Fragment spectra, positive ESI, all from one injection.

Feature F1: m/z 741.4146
70.0655 : 1.00 "C4H8N+"
284.1242 : 1.00 "C12H18N3O5+"
155.0816 : 0.61 "C7H11N2O2+"
72.0811 : 0.26 "C4H10N+"
169.1335 : 0.25 "C9H17N2O+"
86.0965 : 0.25 "C5H12N+"
397.2086 : 0.24
383.1926 : 0.22 "C17H27N4O6+"
197.1286 : 0.19 "C10H17N2O2+"
369.2135 : 0.17 "C17H29N4O5+"
256.1293 : 0.17 "C11H18N3O4+"
496.2762 : 0.11
254.1498 : 0.10 "C12H20N3O3+"
468.2798 : 0.09 "C21H42NO10+"
187.0711 : 0.09 "C7H11N2O4+"
355.1975 : 0.09 "C16H27N4O5+"
102.0548 : 0.09 "C4H8NO2+"
285.1267 : 0.08
300.1554 : 0.07 "C13H22N3O5+"
127.0866 : 0.07 "C6H11N2O+"
185.1648 : 0.07 "C10H21N2O+"
129.0658 : 0.06 "C5H9N2O2+"
140.1435 : 0.06 "C9H18N+"
243.1349 : 0.06
229.1186 : 0.06 "C10H17N2O4+"
98.0602 : 0.05 "C5H8NO+"
201.1237 : 0.05 "C9H17N2O3+"
215.1388 : 0.05 "C10H19N2O3+"
Tentative composition C33H57N8O11+. Estimated probability 0.59. It comes off at 2.5 min.

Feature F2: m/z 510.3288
213.1235 : 1.00 "C10H17N2O3+"
70.0655 : 0.39 "C4H8N+"
116.0706 : 0.16 "C5H10NO2+"
199.1441 : 0.15 "C10H19N2O2+"
72.0811 : 0.15 "C4H10N+"
171.1493 : 0.13 "C9H19N2O+"
214.1270 : 0.05
197.1288 : 0.04 "C10H17N2O2+"
129.1024 : 0.03
[M+H]+ of C25H43N5O6; a weak lead is CC(C)C(N)C(=O)NC(C(=O)NC(C(=O)N1CCCC1C(=O)N1CCCC1C(=O)O)C(C)C)C(C)C or something close to it. Likely class: Polypeptides. Estimated probability 0.66. It comes off at 2.5 min.
Chance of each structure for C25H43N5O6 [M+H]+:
  CC(C)C(N)C(=O)NC(C(=O)NC(C(=O)N1CCCC1C(=O)N1CCCC1C(=O)O)C(C)C)C(C)C, p=66%
  not listed, p=34%

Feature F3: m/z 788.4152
241.1294 : 1.00 "C10H17N4O3+"
70.0654 : 0.95 "C4H8N+"
112.0869 : 0.41 "C5H10N3+"
86.0966 : 0.32 "C5H12N+"
269.1242 : 0.25 "C11H17N4O4+"
199.1075 : 0.18 "C9H15N2O3+"
140.0819 : 0.17 "C6H10N3O+"
215.1392 : 0.15 "C10H19N2O3+"
157.1086 : 0.15 "C6H13N4O+"
226.1187 : 0.14 "C10H16N3O3+"
227.1029 : 0.14 "C10H15N2O4+"
102.0550 : 0.12 "C4H8NO2+"
243.1342 : 0.12
115.0866 : 0.12 "C5H11N2O+"
197.1289 : 0.12 "C10H17N2O2+"
60.0560 : 0.11
84.0445 : 0.10 "C4H6NO+"
286.1516 : 0.09
132.1019 : 0.07 "C6H14NO2+"
252.0982 : 0.06 "C11H14N3O4+"
71.0494 : 0.05 "C4H7O+"
242.1322 : 0.05
258.1553 : 0.04 "C10H20N5O3+"
225.1244 : 0.04 "C11H17N2O3+"
98.0603 : 0.04 "C5H8NO+"
259.0921 : 0.04
97.0759 : 0.03
788.4117 : 0.03 "C33H58N9O13+ (precursor)"
Tentative composition C33H58N9O13+. Likely class: Polypeptides. Estimated probability 0.82. It comes off at 2.6 min.

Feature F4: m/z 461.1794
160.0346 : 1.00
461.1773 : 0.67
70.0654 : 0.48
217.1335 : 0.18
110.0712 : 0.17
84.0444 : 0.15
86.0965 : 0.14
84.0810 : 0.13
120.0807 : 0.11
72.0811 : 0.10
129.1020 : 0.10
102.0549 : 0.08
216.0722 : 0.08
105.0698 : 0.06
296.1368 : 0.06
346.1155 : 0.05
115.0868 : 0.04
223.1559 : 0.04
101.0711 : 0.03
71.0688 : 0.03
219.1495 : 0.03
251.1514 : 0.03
Small ions: 129.1020 C6H13N2O+, 120.0807 C8H10N+, 110.0712 C5H8N3+, 105.0698 C8H9+, 102.0549 C4H8NO2+, 86.0965 C5H12N+, 84.0810 C5H10N+, 84.0444 C4H6NO+, 72.0811 C4H10N+, 70.0654 C4H8N+. Commonly read as 110.0712 (histidine immonium), 84.0444 (glutamate or glutamine fragment), 70.0654 (proline immonium), though other structures fit. No confident formula. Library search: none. It comes off at 2.8 min.

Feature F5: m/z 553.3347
244.1294 : 1.00 "C10H18N3O4+"
70.0655 : 0.55 "C4H8N+"
147.0764 : 0.32 "C5H11N2O3+"
211.1442 : 0.19 "C11H19N2O2+"
72.0811 : 0.17 "C4H10N+"
183.1493 : 0.17 "C10H19N2O+"
130.0499 : 0.07 "C5H8NO3+"
227.1028 : 0.07 "C10H15N2O4+"
86.0965 : 0.05 "C5H12N+"
553.3353 : 0.05 "C26H45N6O7+ (precursor)"
245.1327 : 0.05
169.1335 : 0.04
197.1285 : 0.03
[M+H]+ of C26H44N6O7; a weak lead is CC(C)CC(N)C(=O)N1CCCC1C(=O)NC(C(=O)N1CCCC1C(=O)NC(CCC(N)=O)C(=O)O)C(C)C or something close to it. Estimated probability 0.55. It comes off at 2.5 min.
Chance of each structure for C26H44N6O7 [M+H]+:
  CC(C)CC(N)C(=O)N1CCCC1C(=O)NC(C(=O)N1CCCC1C(=O)NC(CCC(N)=O)C(=O)O)C(C)C, p=55%
  not listed, p=45%

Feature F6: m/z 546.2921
70.0654 : 1.00 "C4H8N+"
233.1285 : 0.77 "C13H17N2O2+"
261.1234 : 0.54 "C14H17N2O3+"
116.0705 : 0.19 "C5H10NO2+"
376.1870 : 0.17 "C19H26N3O5+"
136.0758 : 0.16 "C8H10NO+"
143.1180 : 0.12 "C7H15N2O+"
72.0810 : 0.09 "C4H10N+"
86.0965 : 0.07 "C5H12N+"
279.1342 : 0.07 "C14H19N2O4+"
234.1318 : 0.06
171.1127 : 0.06 "C8H15N2O2+"
268.1652 : 0.05 "C13H22N3O3+"
262.1266 : 0.05
110.0711 : 0.05 "C5H8N3+"
60.0448 : 0.05 "C2H6NO+"
84.0444 : 0.04 "C4H6NO+"
[M+H]+ of C27H39N5O7; a weak lead is CC(N)C(=O)NC(C(=O)N1CCCC1C(=O)NC(Cc1ccc(O)cc1)C(=O)N1CCCC1C(=O)O)C(C)C or something close to it. Likely class: Polypeptides. Estimated probability 0.57. It comes off at 2.6 min.
Chance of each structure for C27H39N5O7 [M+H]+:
  CC(N)C(=O)NC(C(=O)N1CCCC1C(=O)NC(Cc1ccc(O)cc1)C(=O)N1CCCC1C(=O)O)C(C)C, p=57%
  not listed, p=43%

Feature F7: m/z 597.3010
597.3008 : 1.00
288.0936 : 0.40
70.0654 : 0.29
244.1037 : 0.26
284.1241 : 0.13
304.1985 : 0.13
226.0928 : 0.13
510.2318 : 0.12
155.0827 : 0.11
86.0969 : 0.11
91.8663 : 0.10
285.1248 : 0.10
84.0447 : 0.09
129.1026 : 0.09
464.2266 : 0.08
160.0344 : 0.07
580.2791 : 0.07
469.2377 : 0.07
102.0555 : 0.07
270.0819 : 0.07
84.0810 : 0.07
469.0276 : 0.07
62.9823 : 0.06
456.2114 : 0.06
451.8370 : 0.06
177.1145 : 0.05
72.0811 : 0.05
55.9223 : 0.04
Small ions: 129.1026 C6H13N2O+, 86.0969 C5H12N+, 84.0810 C5H10N+, 84.0447 C4H6NO+, 72.0811 C4H10N+, 70.0654 C4H8N+. Commonly read as 86.0969 (leucine or isoleucine immonium), 84.0810 (lysine or pipecolate immonium), 84.0447 (glutamate or glutamine fragment), though other structures fit. No confident formula. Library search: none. It comes off at 2.5 min.

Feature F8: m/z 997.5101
110.0713 : 1.00 "C5H8N3+"
191.0815 : 0.58 "C10H11N2O2+"
346.1509 : 0.49 "C16H20N5O4+"
70.0655 : 0.48 "C4H8N+"
314.1714 : 0.44 "C14H24N3O5+"
363.1774 : 0.43 "C16H23N6O4+"
155.0927 : 0.37 "C6H11N4O+"
474.2091 : 0.33
217.1186 : 0.32 "C9H17N2O4+"
266.1248 : 0.24 "C11H16N5O3+"
181.0972 : 0.22 "C9H13N2O2+"
446.2150 : 0.13 "C20H28N7O5+"
209.0922 : 0.12 "C10H13N2O3+"
318.1563 : 0.08 "C15H20N5O3+"
249.0980 : 0.08 "C11H13N4O3+"
101.0710 : 0.07 "C4H9N2O+"
84.0446 : 0.07 "C4H6NO+"
300.1463 : 0.06 "C15H18N5O2+"
302.1613 : 0.06 "C15H20N5O2+"
684.3486 : 0.05
208.1078 : 0.05 "C10H14N3O2+"
183.1494 : 0.05 "C10H19N2O+"
86.0964 : 0.05 "C5H12N+"
112.0871 : 0.04 "C5H10N3+"
328.1432 : 0.04
347.1516 : 0.04
156.0772 : 0.04 "C6H10N3O2+"
248.1150 : 0.04 "C11H14N5O2+"
Ion C46H69N12O13+, likely [M+H]+ of C46H68N12O13; structure open. Estimated probability 0.76. It comes off at 2.6 min.

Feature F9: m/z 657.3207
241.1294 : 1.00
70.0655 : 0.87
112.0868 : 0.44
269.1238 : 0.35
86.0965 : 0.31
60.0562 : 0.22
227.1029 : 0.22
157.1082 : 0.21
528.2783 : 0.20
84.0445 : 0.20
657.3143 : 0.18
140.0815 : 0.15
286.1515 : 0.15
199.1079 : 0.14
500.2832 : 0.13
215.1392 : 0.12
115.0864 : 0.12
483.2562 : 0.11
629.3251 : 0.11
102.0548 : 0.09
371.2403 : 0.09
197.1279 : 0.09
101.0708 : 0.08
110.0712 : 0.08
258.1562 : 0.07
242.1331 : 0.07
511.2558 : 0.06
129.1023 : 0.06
Losses from the precursor: CO to 629.3251, C5H7NO3 to 528.2783. Small ions: 157.1082 C6H13N4O+, 140.0815 C6H10N3O+, 129.1023 C6H13N2O+, 115.0864 C5H11N2O+, 112.0868 C5H10N3+, 110.0712 C5H8N3+, 102.0548 C4H8NO2+, 101.0708 C4H9N2O+, 86.0965 C5H12N+, 84.0445 C4H6NO+, 70.0655 C4H8N+. Commonly read as 86.0965 (leucine or isoleucine immonium), 84.0445 (glutamate or glutamine fragment), 70.0655 (proline immonium), though other structures fit. No confident formula. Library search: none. It comes off at 2.6 min.

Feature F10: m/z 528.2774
70.0654 : 1.00 "C4H8N+"
241.1297 : 0.71 "C10H17N4O3+"
528.2776 : 0.65 "C22H38N7O8+ (precursor)"
86.0965 : 0.51 "C5H12N+"
112.0869 : 0.42 "C5H10N3+"
500.2822 : 0.36 "C21H38N7O7+ loss of CO"
269.1246 : 0.30 "C11H17N4O4+"
286.1513 : 0.25 "C11H20N5O4+"
157.1086 : 0.21 "C6H13N4O+"
227.1030 : 0.19 "C10H15N2O4+"
60.0561 : 0.17
72.0811 : 0.15 "C4H10N+"
199.1077 : 0.14 "C9H15N2O3+"
371.2422 : 0.14
84.0809 : 0.14 "C5H10N+"
84.0446 : 0.14 "C4H6NO+"
140.0818 : 0.13 "C6H10N3O+"
133.0608 : 0.13 "C4H9N2O3+"
116.0705 : 0.11 "C5H10NO2+"
136.0758 : 0.10 "C8H10NO+"
115.0865 : 0.10 "C5H11N2O+"
129.1017 : 0.09 "C6H13N2O+"
213.1230 : 0.08 "C10H17N2O3+"
102.0550 : 0.08 "C4H8NO2+"
483.2559 : 0.08 "C21H35N6O7+ loss of CH3NO"
197.1288 : 0.07 "C10H17N2O2+"
175.1197 : 0.07 "C6H15N4O2+"
120.0803 : 0.07 "C8H10N+"
Tentative composition C22H38N7O8+. Estimated probability 0.53. It comes off at 2.6 min.

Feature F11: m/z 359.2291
86.0965 : 1.00 "C5H12N+"
200.1393 : 0.96 "C9H18N3O2+"
183.1128 : 0.32 "C9H15N2O2+"
155.1178 : 0.27 "C8H15N2O+"
228.1349 : 0.13 "C10H18N3O3+"
141.1021 : 0.10 "C7H13N2O+"
132.1019 : 0.10 "C6H14NO2+"
325.1760 : 0.10
70.0654 : 0.09 "C4H8N+"
166.0861 : 0.07 "C9H12NO2+"
87.0554 : 0.06 "C3H7N2O+"
138.0914 : 0.06 "C8H12NO+"
88.0394 : 0.06 "C3H6NO2+"
245.1862 : 0.05 "C12H25N2O3+"
201.1423 : 0.03
255.1707 : 0.03
217.1342 : 0.03
[M+H]+ of C16H30N4O5; a weak lead is Asn-Leu-Ile, CCC(C)C(NC(=O)C(CC(C)C)NC(=O)C(N)CC(N)=O)C(=O)O or something close to it. Likely class: Polypeptides. Estimated probability 0.52. It comes off at 2.7 min.

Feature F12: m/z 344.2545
86.0965 : 1.00 "C5H12N+"
199.1804 : 0.39 "C11H23N2O+"
227.1754 : 0.11 "C12H23N2O2+"
231.1705 : 0.05 "C11H23N2O3+"
[M+H]+ of C17H33N3O4; a weak lead is Leu-Ile-Val, CCC(C)C(NC(=O)C(N)CC(C)C)C(=O)NC(C(=O)O)C(C)C or something close to it. Estimated probability 0.52. It comes off at 2.7 min.
Chance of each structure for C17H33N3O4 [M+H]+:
  Ile-Ile-Val, CCC(C)C(N)C(=O)NC(C(=O)NC(C(=O)O)C(C)C)C(C)CC, p=18%
  Leu-Ile-Val, CCC(C)C(NC(=O)C(N)CC(C)C)C(=O)NC(C(=O)O)C(C)C, p=7%
  Ile-Leu-Val, CCC(C)C(N)C(=O)NC(CC(C)C)C(=O)NC(C(=O)O)C(C)C, p=7%
  Leu-Leu-Val, CC(C)CC(N)C(=O)NC(CC(C)C)C(=O)NC(C(=O)O)C(C)C, p=5%
  not listed, p=63%

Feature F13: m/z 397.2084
116.0706 : 1.00 "C5H10NO2+"
86.0965 : 0.34 "C5H12N+"
70.0654 : 0.20 "C4H8N+"
84.0809 : 0.04
Ion C18H29N4O6+, likely [M+H]+ of C18H28N4O6; structure open. Likely class: Polypeptides. Estimated probability 0.87. It comes off at 2.7 min.
Chance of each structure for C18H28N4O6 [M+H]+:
  CC(C)CC(NC(=O)CNC(=O)C1CCC(=O)N1)C(=O)N1CCCC1C(=O)O (in silico), p=14%
  CCC(C)C(NC(=O)CNC(=O)C1CCC(=O)N1)C(=O)N1CCCC1C(=O)O (in silico), p=6%
  not listed, p=80%

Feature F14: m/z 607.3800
213.1233 : 1.00 "C10H17N2O3+"
197.1284 : 0.77 "C10H17N2O2+"
70.0654 : 0.69 "C4H8N+"
296.1968 : 0.51 "C15H26N3O3+"
169.1335 : 0.44 "C9H17N2O+"
395.2648 : 0.18 "C20H35N4O4+"
116.0706 : 0.13 "C5H10NO2+"
72.0811 : 0.08 "C4H10N+"
367.2701 : 0.08
86.0964 : 0.06 "C5H12N+"
129.1025 : 0.06 "C6H13N2O+"
214.1265 : 0.04
198.1306 : 0.04
297.1999 : 0.04
84.0809 : 0.03
[M+H]+ of C30H50N6O7; a weak lead is CC(C)C(NC(=O)C1CCCN1)C(=O)NC(C(=O)NC(C(=O)N1CCCC1C(=O)N1CCCC1C(=O)O)C(C)C)C(C)C or something close to it. Likely class: Polypeptides. Estimated probability 0.62. It comes off at 2.8 min.
Chance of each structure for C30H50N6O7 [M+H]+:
  CC(C)C(NC(=O)C1CCCN1)C(=O)NC(C(=O)NC(C(=O)N1CCCC1C(=O)N1CCCC1C(=O)O)C(C)C)C(C)C, p=62%
  not listed, p=38%

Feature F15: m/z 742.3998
70.0655 : 1.00 "C4H8N+"
284.1242 : 0.84 "C12H18N3O5+"
155.0815 : 0.53 "C7H11N2O2+"
86.0966 : 0.26 "C5H12N+"
72.0811 : 0.23 "C4H10N+"
129.1021 : 0.23 "C6H13N2O+"
169.1336 : 0.23 "C9H17N2O+"
197.1285 : 0.19 "C10H17N2O2+"
383.1932 : 0.18 "C17H27N4O6+"
397.2094 : 0.17
369.2137 : 0.15 "C17H29N4O5+"
84.0809 : 0.14 "C5H10N+"
256.1290 : 0.12 "C11H18N3O4+"
254.1504 : 0.10 "C12H20N3O3+"
185.1651 : 0.09 "C10H21N2O+"
187.0718 : 0.08
355.1981 : 0.08 "C16H27N4O5+"
247.1289 : 0.07 "C10H19N2O5+"
468.2811 : 0.07
300.1550 : 0.06 "C13H22N3O5+"
148.0608 : 0.06
285.1269 : 0.06
127.0868 : 0.06 "C6H11N2O+"
496.2762 : 0.05
102.0552 : 0.05 "C4H8NO2+"
98.0600 : 0.04 "C5H8NO+"
215.1402 : 0.04
243.1340 : 0.04
[M+H]+ of C33H55N7O12; a weak lead is CCC(C)C(NC(=O)C(CCC(=O)O)NC(=O)CNC(=O)C1CCCN1C(=O)C(N)C(C)C)C(=O)NC(C(=O)NC(CCC(=O)O)C(=O)O)C(C)C or something close to it. Estimated probability 0.51. It comes off at 2.6 min.
Chance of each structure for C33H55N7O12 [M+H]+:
  CCC(C)C(NC(=O)C(CCC(=O)O)NC(=O)CNC(=O)C1CCCN1C(=O)C(N)C(C)C)C(=O)NC(C(=O)NC(CCC(=O)O)C(=O)O)C(C)C, p=43%
  CC(C)CC(NC(=O)C(CCC(=O)O)NC(=O)CNC(=O)C1CCCN1C(=O)C(N)C(C)C)C(=O)NC(C(=O)NC(CCC(=O)O)C(=O)O)C(C)C (in silico), p=3%
  not listed, p=54%

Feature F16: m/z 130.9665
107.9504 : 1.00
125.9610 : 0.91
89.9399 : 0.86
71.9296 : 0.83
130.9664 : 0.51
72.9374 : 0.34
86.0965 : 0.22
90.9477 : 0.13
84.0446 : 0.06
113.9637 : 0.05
Likely inorganic or metal-containing ion. Estimated probability 0.80. It comes off at 2.8 min.

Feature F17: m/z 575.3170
575.3170 : 1.00 "C26H44N6NaO7+ (precursor)"
447.2583 : 0.41 "C21H36N4NaO5+"
70.0655 : 0.38 "C4H8N+"
304.2001 : 0.24 "C15H27N3NaO2+"
350.2049 : 0.20 "C16H29N3NaO4+"
530.2950 : 0.19 "C25H41N5NaO6+ loss of CH3NO"
120.0809 : 0.11 "C8H10N+"
266.1113 : 0.10 "C10H17N3NaO4+"
217.1341 : 0.09 "C13H17N2O+"
558.2898 : 0.07 "C26H41N5NaO7+ loss of NH3"
251.1373 : 0.07 "C11H20N2NaO3+"
332.1963 : 0.06 "C18H26N3O3+"
169.0584 : 0.06 "C5H10N2NaO3+"
245.1286 : 0.05 "C14H17N2O2+"
428.2147 : 0.05
226.1190 : 0.05 "C10H16N3O3+"
448.2628 : 0.04
138.0525 : 0.04 "C5H9NNaO2+"
331.1613 : 0.04 "C13H23N4O6+"
237.1213 : 0.04 "C10H18N2NaO3+"
211.1438 : 0.04 "C11H19N2O2+"
429.2476 : 0.04 "C21H34N4NaO4+"
233.1255 : 0.04
140.0682 : 0.03 "C5H11NNaO2+"
401.2534 : 0.03
86.0966 : 0.03 "C5H12N+"
151.0478 : 0.03 "C5H8N2NaO2+"
183.1497 : 0.03 "C10H19N2O+"
[M+Na]+ of C26H44N6O7; a weak lead is CC(C)CC(N)C(=O)N1CCCC1C(=O)NC(C(=O)N1CCCC1C(=O)NC(CCC(N)=O)C(=O)O)C(C)C or something close to it. Estimated probability 0.51. It comes off at 2.5 min.
Chance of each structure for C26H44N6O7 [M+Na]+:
  CC(C)CC(N)C(=O)N1CCCC1C(=O)NC(C(=O)N1CCCC1C(=O)NC(CCC(N)=O)C(=O)O)C(C)C, p=30%
  CCC(C)C(N)C(=O)N1CCCC1C(=O)NC(C(=O)N1CCCC1C(=O)NC(CCC(N)=O)C(=O)O)C(C)C (in silico), p=5%
  not listed, p=65%

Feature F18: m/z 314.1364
70.0655 : 1.00 "C4H8N+"
217.1185 : 0.73
173.1172 : 0.69 "C9H17O3+"
126.0551 : 0.10 "C6H8NO2+"
62.0605 : 0.09 "C2H8NO+"
98.0601 : 0.09 "C5H8NO+"
99.0805 : 0.09 "C6H11O+"
71.0858 : 0.07 "C5H11+"
195.1128 : 0.06
199.1083 : 0.04
Tentative composition C13H25KNO5+. This ion alone may not settle the call. Estimated probability 0.72. It comes off at 2.6 min.

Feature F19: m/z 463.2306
300.1667 : 1.00 "C12H22N5O4+"
463.2300 : 0.90 "C21H31N6O6+ (precursor)"
143.0816 : 0.35 "C6H11N2O2+"
358.1768 : 0.29 "C19H24N3O4+"
136.0757 : 0.29 "C8H10NO+"
70.0655 : 0.28 "C4H8N+"
86.0966 : 0.26 "C5H12N+"
240.1347 : 0.25 "C11H18N3O3+"
404.1823 : 0.25 "C20H26N3O6+ loss of CH5N3"
72.0811 : 0.23 "C4H10N+"
195.1130 : 0.21 "C10H15N2O2+"
241.1179 : 0.19 "C11H17N2O4+"
84.0445 : 0.17 "C4H6NO+"
84.0810 : 0.13 "C5H10N+"
95.0603 : 0.13 "C5H7N2+"
102.0548 : 0.13 "C4H8NO2+"
110.0712 : 0.11 "C5H8N3+"
129.1020 : 0.10 "C6H13N2O+"
403.1978 : 0.08 "C20H27N4O5+ loss of CH4N2O"
165.0546 : 0.07 "C9H9O3+"
231.1239 : 0.06 "C12H15N4O+"
167.1179 : 0.06 "C9H15N2O+"
357.1904 : 0.05
71.0494 : 0.05 "C4H7O+"
301.1702 : 0.05
130.0499 : 0.04 "C5H8NO3+"
120.0808 : 0.04 "C8H10N+"
282.1556 : 0.04
Ion C21H31N6O6+, likely [M+H]+ of C21H30N6O6; structure open. Estimated probability 0.73. It comes off at 2.5 min.

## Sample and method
Organism: Pseudomonas psychrophila
Instrument: Q Exactive
Preparation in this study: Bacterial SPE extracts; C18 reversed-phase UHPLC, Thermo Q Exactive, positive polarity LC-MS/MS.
This injection: method: C18 RP, positive, Q Exactive
Data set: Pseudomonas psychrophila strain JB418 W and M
